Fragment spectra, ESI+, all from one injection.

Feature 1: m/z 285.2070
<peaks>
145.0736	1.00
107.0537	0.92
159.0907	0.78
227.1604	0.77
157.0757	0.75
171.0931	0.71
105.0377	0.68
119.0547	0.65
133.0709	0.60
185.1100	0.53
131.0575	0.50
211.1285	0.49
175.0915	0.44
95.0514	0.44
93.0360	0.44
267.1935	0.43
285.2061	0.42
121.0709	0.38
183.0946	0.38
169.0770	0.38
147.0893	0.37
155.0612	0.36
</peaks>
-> By mass alone: 157.0757 C10H9N2+. No formula scored well. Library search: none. Observed at 0.0 min.

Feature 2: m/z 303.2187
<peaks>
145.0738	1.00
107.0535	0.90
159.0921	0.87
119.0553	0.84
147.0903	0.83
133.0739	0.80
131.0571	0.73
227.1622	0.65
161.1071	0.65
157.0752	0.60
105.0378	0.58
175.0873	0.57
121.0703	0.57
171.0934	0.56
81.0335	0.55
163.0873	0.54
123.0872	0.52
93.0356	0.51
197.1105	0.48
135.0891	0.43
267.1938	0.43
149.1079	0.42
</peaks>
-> By mass alone: 161.1071 C10H13N2+, 159.0921 C10H11N2+, 149.1079 C9H13N2+, 81.0335 C5H5O+. Commonly read as 159.0921 (tryptophan immonium), though other structures fit. No formula scored well. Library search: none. Observed at 0.7 min.

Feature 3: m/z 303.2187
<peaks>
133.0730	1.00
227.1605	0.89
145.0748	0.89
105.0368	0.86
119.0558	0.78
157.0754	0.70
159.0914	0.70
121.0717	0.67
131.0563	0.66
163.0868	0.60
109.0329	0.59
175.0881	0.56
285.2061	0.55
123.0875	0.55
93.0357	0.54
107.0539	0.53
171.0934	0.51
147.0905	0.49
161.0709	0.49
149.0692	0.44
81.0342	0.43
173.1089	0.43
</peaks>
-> By mass alone: 159.0914 C10H11N2+. Commonly read as 159.0914 (tryptophan immonium), though other structures fit. No formula scored well. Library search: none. Observed at 0.4 min.

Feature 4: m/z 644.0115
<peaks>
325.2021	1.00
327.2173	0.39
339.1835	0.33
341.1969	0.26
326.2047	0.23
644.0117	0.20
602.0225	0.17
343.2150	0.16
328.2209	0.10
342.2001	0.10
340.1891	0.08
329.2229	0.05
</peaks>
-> Likely inorganic or metal-containing ion. This scan alone may not settle the call. (p = 0.78). Observed at 0.1 min.

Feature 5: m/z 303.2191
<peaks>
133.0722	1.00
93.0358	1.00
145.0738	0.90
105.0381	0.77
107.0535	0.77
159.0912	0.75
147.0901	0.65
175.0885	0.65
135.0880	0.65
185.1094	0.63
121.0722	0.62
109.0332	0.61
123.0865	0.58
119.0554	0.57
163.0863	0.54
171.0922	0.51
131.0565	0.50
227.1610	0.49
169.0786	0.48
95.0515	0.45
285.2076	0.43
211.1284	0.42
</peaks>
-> Losses from the precursor: H2O to 285.2076. By mass alone: 171.0922 C11H11N2+, 159.0912 C10H11N2+. Commonly read as 159.0912 (tryptophan immonium), though other structures fit. No formula scored well. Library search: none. Observed at 0.1 min.

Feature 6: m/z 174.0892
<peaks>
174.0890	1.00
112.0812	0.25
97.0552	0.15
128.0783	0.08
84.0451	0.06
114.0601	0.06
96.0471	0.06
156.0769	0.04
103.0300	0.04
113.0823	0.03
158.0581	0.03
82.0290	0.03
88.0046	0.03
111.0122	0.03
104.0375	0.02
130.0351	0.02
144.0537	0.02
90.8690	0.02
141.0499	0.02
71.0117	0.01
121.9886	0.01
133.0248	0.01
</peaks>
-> By mass alone: 156.0769 C6H10N3O2+, 82.0290 C4H4NO+. No formula scored well. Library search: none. Observed at 0.3 min.

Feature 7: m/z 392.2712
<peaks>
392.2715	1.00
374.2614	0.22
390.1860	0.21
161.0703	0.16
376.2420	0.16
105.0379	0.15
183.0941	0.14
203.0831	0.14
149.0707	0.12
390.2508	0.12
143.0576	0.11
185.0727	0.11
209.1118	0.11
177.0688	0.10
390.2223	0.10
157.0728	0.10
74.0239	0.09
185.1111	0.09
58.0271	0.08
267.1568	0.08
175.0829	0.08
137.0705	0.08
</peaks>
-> By mass alone: 137.0705 C7H9N2O+, 74.0239 C2H4NO2+. No formula scored well. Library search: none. Observed at 0.4 min.

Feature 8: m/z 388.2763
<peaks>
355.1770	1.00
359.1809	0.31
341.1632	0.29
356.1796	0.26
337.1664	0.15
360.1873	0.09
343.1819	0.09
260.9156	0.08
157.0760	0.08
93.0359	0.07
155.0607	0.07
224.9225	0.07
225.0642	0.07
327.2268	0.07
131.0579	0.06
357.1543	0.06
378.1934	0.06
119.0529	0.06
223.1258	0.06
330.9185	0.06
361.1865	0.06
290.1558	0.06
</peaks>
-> By mass alone: 157.0760 C10H9N2+, 155.0607 C10H7N2+. No formula scored well. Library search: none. Observed at 1.2 min.

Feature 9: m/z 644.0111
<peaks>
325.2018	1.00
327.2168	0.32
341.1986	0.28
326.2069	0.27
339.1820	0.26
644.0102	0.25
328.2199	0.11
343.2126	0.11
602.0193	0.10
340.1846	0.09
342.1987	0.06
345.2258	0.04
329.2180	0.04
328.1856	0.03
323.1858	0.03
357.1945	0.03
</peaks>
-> Likely inorganic or metal-containing ion. This scan alone may not settle the call. (p = 0.78). Observed at 0.1 min.

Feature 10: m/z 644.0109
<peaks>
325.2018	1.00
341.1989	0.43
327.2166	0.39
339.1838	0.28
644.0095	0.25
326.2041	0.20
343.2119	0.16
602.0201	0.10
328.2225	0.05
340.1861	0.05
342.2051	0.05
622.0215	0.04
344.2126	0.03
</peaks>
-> Likely inorganic or metal-containing ion. This scan alone may not settle the call. (p = 0.77). Observed at 0.0 min.

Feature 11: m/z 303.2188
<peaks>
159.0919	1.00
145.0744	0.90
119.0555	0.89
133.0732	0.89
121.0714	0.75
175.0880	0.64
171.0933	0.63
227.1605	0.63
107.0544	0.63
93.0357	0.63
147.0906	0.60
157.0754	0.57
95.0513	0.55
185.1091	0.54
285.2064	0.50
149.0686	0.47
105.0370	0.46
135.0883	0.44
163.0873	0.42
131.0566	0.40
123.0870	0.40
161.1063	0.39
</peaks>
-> By mass alone: 159.0919 C10H11N2+. Commonly read as 159.0919 (tryptophan immonium), though other structures fit. No formula scored well. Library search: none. Observed at 0.6 min.

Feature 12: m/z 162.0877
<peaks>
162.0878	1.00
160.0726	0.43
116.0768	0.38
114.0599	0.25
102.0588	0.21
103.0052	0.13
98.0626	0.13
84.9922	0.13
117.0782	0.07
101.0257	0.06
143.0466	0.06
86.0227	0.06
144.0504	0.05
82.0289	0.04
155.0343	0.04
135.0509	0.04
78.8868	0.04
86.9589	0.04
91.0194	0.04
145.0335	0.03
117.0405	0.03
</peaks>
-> By mass alone: 82.0289 C4H4NO+. No formula scored well. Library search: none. Observed at 0.3 min.

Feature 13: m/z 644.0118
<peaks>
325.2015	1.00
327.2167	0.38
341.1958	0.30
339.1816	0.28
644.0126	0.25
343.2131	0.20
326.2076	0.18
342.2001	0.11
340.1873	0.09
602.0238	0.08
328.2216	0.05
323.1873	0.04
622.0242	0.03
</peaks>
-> Likely inorganic or metal-containing ion. This scan alone may not settle the call. (p = 0.78). Observed at 0.0 min.

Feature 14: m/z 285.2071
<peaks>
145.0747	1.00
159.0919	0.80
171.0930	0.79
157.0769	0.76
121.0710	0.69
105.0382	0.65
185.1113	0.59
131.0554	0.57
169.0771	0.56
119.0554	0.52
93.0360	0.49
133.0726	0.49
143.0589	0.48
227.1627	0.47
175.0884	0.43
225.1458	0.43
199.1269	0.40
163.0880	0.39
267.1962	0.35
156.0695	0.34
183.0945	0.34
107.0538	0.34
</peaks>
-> Losses from the precursor: H2O to 267.1962. By mass alone: 159.0919 C10H11N2+. Commonly read as 159.0919 (tryptophan immonium), though other structures fit. No formula scored well. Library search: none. Observed at 0.1 min.

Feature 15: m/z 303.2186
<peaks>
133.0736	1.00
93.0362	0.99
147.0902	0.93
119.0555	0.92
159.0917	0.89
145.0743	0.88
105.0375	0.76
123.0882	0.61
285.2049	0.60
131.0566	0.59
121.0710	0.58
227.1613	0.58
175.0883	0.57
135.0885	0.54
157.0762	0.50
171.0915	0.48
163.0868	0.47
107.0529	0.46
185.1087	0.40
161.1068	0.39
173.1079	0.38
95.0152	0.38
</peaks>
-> By mass alone: 173.1079 C11H13N2+, 171.0915 C11H11N2+, 161.1068 C10H13N2+, 159.0917 C10H11N2+, 157.0762 C10H9N2+. Commonly read as 159.0917 (tryptophan immonium), though other structures fit. No formula scored well. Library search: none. Observed at 0.1 min.

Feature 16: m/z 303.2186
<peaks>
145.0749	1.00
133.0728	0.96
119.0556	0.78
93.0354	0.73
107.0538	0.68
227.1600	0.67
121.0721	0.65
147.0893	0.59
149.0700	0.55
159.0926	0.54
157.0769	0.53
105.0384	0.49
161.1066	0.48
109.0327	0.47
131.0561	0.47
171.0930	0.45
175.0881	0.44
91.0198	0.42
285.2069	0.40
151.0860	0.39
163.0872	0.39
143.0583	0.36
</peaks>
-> Losses from the precursor: H2O to 285.2069. No formula scored well. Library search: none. Observed at 0.1 min.

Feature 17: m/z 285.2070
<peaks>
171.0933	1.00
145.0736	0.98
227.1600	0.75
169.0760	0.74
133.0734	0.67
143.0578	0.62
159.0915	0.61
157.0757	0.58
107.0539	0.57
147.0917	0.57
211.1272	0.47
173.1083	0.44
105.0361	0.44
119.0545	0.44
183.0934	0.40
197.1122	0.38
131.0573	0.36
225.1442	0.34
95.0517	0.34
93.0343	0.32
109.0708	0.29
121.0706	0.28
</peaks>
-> By mass alone: 159.0915 C10H11N2+, 157.0757 C10H9N2+, 147.0917 C9H11N2+. Commonly read as 159.0915 (tryptophan immonium), though other structures fit. No formula scored well. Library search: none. Observed at 0.1 min.

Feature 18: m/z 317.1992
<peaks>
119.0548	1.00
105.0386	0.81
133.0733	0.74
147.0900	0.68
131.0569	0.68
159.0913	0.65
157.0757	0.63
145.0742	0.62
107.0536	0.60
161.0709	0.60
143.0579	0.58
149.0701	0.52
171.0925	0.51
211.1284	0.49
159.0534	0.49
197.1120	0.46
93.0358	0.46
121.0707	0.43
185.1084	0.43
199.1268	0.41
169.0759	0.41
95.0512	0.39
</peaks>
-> By mass alone: 159.0913 C10H11N2+, 157.0757 C10H9N2+. Commonly read as 159.0913 (tryptophan immonium), though other structures fit. No formula scored well. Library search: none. Observed at 0.6 min.

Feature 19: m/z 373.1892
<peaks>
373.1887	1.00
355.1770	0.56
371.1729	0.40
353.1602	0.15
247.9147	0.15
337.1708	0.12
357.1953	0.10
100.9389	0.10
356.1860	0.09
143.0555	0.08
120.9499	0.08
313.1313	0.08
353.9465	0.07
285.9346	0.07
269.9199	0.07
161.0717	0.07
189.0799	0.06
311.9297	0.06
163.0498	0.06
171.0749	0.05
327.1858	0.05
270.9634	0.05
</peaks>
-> Losses from the precursor: H2O to 355.1770. Candidate ion formulas, none certain: C22H26N2NaO2+ (34% of fragment height). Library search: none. Observed at 0.9 min.

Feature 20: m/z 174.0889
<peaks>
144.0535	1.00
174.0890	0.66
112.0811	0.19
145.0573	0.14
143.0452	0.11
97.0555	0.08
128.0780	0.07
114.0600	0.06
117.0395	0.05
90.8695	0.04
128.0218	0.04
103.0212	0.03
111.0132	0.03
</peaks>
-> Losses from the precursor: CH5N to 143.0452. By mass alone: 143.0452 C5H7N2O3+. No formula scored well. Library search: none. Observed at 0.3 min.

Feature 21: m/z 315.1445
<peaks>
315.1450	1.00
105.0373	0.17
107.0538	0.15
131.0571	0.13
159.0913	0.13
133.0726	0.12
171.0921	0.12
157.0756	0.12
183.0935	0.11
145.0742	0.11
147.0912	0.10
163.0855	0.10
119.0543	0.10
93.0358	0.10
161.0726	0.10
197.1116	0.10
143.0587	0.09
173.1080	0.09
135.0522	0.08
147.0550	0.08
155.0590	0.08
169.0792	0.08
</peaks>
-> By mass alone: 171.0921 C11H11N2+, 159.0913 C10H11N2+, 157.0756 C10H9N2+, 147.0912 C9H11N2+. Commonly read as 159.0913 (tryptophan immonium), though other structures fit. No formula scored well. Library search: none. Observed at 1.0 min.

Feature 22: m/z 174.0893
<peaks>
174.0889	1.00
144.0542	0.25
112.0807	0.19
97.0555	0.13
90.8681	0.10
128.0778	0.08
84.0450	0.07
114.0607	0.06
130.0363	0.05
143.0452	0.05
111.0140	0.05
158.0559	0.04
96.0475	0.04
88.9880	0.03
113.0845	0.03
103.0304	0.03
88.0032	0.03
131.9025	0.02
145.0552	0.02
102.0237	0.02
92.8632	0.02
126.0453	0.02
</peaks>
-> By mass alone: 143.0452 C5H7N2O3+. No formula scored well. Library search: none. Observed at 0.3 min.

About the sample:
Species: Sarcophyton glaucum
Acquired on: maXis
Method: C18 reverse phase, ESI positive, maXis
Latitude and longitude as deposited: 7.70 N, 134.56 E
Extract: dichloromethane-methanol (1:1)
Strain: S. glaucum clade F
Material: soft coral crude extract
Title: Sarcophyton coral samples from Palau
MassIVE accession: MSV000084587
